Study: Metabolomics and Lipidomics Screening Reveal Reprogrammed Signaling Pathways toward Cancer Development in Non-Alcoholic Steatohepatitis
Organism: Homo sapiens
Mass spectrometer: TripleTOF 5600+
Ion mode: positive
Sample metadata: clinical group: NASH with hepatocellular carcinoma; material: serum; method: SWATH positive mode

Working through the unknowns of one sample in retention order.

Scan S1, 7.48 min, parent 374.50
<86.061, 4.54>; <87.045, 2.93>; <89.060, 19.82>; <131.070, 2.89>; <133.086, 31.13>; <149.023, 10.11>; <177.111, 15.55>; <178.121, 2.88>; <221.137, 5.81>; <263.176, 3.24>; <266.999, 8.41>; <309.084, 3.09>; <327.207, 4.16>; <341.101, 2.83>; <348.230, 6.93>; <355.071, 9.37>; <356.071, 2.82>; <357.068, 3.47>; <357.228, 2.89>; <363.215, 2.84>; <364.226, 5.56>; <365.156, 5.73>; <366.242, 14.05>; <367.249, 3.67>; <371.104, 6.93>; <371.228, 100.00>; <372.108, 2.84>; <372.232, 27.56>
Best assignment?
Reads as siloxane background ion. A better scan would help confirm this. (p = 0.93)

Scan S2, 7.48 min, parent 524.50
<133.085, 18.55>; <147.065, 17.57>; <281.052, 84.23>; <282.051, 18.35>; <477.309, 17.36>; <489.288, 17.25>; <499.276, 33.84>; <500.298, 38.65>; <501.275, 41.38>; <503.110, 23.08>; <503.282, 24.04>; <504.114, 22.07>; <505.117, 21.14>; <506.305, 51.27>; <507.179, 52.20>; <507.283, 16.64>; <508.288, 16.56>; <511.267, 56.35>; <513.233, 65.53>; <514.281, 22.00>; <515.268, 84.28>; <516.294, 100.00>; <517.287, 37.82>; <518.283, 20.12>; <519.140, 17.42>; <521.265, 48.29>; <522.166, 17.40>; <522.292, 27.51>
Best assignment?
Reads as siloxane background ion. A better scan would help confirm this. (p = 0.93)

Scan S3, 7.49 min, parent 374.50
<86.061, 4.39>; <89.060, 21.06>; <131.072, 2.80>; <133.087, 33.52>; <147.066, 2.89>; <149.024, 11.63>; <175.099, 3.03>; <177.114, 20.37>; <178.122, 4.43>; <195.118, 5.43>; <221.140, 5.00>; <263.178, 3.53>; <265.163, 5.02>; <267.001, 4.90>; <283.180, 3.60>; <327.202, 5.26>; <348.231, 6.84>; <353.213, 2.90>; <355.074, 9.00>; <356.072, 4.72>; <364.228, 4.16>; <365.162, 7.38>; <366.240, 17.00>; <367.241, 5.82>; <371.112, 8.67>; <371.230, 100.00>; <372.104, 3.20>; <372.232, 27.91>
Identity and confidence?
Reads as siloxane background ion. A better scan would help confirm this. (p = 0.93)

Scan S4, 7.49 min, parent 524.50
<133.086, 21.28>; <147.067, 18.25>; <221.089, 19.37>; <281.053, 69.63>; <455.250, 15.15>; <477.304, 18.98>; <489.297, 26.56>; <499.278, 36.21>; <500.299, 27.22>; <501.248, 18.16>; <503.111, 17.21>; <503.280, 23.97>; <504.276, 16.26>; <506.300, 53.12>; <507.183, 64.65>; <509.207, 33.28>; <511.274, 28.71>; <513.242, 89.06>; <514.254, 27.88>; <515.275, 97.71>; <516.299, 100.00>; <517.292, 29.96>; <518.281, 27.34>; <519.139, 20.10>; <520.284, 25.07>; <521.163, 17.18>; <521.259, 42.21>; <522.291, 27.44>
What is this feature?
Reads as siloxane background ion. A better scan would help confirm this. (p = 0.93)

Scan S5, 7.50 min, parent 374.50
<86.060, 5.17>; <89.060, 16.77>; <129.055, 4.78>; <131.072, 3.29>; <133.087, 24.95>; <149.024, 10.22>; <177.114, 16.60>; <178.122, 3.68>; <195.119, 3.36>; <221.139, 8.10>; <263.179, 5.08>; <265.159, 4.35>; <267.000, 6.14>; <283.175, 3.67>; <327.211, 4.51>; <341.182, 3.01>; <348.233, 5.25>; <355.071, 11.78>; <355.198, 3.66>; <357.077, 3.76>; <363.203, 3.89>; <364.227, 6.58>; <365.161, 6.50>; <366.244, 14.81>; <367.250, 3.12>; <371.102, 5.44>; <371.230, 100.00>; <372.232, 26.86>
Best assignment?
Reads as siloxane background ion. A better scan would help confirm this. (p = 0.93)

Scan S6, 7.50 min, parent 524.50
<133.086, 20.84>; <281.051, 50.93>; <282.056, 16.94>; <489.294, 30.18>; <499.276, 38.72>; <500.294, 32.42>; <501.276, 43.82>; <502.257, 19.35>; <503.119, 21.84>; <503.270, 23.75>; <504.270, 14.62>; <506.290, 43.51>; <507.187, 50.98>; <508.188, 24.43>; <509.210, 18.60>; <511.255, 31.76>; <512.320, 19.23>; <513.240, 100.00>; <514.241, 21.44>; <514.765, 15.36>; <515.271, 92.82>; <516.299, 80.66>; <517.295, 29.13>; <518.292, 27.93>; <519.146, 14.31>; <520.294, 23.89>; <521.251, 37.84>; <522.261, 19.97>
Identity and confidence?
Reads as siloxane background ion. A better scan would help confirm this. (p = 0.93)

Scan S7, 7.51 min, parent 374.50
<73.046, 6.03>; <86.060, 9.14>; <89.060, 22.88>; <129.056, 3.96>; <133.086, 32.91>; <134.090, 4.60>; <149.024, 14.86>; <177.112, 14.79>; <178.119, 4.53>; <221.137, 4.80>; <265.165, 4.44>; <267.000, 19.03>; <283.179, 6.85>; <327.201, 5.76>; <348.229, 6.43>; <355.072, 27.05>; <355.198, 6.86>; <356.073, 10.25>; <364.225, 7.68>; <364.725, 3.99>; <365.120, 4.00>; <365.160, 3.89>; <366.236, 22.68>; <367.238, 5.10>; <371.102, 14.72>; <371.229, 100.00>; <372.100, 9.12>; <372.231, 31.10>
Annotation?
Reads as siloxane background ion. A better scan would help confirm this. (p = 0.93)

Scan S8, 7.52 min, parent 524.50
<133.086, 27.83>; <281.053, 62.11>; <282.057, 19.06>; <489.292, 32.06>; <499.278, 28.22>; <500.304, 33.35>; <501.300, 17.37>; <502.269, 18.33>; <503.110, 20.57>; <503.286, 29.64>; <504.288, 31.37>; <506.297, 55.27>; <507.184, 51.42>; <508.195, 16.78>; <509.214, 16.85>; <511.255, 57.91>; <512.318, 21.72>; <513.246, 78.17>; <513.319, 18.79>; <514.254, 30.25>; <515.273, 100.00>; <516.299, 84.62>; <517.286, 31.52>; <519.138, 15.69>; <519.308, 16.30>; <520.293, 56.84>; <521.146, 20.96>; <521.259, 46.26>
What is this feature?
Reads as siloxane background ion. A better scan would help confirm this. (p = 0.93)

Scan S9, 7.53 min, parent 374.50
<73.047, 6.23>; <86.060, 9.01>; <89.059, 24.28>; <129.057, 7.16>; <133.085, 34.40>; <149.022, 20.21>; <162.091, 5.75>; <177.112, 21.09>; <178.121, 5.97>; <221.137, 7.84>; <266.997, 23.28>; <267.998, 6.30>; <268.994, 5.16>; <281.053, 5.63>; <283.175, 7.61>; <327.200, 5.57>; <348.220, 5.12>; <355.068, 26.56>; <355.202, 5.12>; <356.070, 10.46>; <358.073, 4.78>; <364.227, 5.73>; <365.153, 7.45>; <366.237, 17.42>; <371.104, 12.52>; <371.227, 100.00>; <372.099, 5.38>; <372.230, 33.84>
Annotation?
Reads as siloxane background ion. A better scan would help confirm this. (p = 0.93)

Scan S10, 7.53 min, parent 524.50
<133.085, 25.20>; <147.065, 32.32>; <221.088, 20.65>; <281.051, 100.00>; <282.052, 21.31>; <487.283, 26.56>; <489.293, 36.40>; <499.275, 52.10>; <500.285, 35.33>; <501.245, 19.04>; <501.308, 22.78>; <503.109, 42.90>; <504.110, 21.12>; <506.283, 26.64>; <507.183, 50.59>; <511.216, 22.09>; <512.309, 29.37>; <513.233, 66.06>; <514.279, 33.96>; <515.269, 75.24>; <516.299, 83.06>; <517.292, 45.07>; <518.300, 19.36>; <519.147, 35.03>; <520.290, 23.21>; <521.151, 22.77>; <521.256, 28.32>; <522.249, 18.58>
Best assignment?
Reads as siloxane background ion. A better scan would help confirm this. (p = 0.93)

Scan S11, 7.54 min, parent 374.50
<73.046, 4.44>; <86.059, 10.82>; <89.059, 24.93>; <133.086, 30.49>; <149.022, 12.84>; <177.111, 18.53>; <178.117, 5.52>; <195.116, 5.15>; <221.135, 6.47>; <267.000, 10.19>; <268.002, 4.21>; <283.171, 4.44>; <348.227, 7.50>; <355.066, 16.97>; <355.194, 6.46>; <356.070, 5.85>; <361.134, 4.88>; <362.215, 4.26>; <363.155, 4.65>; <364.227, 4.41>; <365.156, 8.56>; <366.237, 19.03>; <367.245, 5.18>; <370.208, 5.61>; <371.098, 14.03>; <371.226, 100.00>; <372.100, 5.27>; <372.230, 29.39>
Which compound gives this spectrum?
Reads as siloxane background ion. A better scan would help confirm this. (p = 0.93)

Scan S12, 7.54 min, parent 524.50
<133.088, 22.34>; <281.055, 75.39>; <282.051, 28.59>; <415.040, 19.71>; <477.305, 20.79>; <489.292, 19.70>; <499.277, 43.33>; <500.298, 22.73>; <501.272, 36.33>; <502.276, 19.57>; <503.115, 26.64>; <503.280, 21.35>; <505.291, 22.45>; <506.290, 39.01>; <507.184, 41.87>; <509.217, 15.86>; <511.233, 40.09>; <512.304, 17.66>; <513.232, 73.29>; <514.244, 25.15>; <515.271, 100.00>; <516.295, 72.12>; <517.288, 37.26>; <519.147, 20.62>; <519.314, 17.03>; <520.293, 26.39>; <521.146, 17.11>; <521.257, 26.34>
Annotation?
Reads as siloxane background ion. A better scan would help confirm this. (p = 0.93)

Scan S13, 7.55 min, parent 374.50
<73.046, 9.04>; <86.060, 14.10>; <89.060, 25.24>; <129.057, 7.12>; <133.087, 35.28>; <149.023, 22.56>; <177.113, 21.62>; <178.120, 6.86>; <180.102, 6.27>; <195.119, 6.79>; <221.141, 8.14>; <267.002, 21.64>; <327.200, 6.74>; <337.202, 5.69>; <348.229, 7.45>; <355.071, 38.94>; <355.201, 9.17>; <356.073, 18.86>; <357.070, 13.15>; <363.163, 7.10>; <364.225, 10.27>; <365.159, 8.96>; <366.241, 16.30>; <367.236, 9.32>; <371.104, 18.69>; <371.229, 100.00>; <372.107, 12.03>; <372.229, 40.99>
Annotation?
Reads as siloxane background ion. A better scan would help confirm this. (p = 0.93)

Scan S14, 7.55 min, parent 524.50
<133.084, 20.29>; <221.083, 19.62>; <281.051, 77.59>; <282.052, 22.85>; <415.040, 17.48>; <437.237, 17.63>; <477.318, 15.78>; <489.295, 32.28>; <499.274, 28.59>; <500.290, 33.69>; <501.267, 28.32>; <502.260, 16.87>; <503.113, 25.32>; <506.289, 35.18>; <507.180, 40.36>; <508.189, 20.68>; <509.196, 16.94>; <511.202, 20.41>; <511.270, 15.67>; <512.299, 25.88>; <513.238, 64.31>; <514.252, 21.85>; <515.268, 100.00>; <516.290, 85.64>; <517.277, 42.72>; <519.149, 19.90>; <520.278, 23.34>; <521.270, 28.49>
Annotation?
Reads as siloxane background ion. A better scan would help confirm this. (p = 0.93)

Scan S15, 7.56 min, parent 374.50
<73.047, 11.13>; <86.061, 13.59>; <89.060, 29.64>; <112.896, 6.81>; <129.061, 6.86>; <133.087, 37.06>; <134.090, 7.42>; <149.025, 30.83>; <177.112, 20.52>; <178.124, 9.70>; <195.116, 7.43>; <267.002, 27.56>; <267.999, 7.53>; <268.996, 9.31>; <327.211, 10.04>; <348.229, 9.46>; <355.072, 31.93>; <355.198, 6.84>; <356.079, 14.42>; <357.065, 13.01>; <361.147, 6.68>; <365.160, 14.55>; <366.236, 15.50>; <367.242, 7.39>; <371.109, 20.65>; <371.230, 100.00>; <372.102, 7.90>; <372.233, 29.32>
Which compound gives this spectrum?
Reads as siloxane background ion. A better scan would help confirm this. (p = 0.93)

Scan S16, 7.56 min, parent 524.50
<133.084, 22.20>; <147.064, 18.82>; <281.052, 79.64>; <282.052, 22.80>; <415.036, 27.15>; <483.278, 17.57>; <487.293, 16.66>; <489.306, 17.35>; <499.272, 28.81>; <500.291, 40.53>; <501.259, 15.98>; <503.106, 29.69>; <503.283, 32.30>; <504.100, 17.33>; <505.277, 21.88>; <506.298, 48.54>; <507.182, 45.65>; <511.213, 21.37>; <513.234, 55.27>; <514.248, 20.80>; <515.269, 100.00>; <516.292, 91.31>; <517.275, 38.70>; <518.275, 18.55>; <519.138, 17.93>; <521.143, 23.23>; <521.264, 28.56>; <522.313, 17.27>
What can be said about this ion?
Reads as siloxane background ion. A better scan would help confirm this. (p = 0.93)

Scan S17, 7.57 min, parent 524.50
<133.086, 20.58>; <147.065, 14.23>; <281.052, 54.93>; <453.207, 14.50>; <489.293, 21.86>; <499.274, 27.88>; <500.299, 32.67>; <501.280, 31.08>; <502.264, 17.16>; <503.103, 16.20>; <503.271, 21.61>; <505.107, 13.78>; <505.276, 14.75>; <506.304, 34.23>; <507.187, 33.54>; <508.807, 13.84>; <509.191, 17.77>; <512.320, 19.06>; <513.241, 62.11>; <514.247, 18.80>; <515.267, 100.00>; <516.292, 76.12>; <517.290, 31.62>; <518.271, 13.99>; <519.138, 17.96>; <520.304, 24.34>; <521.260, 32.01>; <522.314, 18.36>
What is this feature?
Reads as siloxane background ion. A better scan would help confirm this. (p = 0.93)

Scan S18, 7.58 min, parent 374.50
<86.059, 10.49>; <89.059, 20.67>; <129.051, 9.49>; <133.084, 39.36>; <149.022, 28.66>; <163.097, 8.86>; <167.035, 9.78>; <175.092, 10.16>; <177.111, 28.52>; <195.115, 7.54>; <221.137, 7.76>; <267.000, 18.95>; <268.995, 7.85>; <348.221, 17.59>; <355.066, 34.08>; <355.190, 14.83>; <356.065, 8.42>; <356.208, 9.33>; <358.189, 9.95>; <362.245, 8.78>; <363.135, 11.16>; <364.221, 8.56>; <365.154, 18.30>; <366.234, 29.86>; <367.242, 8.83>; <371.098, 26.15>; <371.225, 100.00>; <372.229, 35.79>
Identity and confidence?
Reads as siloxane background ion. A better scan would help confirm this. (p = 0.93)

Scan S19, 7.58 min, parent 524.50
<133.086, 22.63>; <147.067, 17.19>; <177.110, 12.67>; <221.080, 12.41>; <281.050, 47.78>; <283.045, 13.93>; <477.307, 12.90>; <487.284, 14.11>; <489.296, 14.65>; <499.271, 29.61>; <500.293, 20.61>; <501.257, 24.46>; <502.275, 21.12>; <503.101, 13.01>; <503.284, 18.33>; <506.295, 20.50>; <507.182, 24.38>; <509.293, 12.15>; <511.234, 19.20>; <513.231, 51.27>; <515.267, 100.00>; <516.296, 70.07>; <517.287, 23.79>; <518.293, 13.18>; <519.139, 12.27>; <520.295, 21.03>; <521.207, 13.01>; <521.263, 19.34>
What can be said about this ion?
Reads as siloxane background ion. A better scan would help confirm this. (p = 0.93)
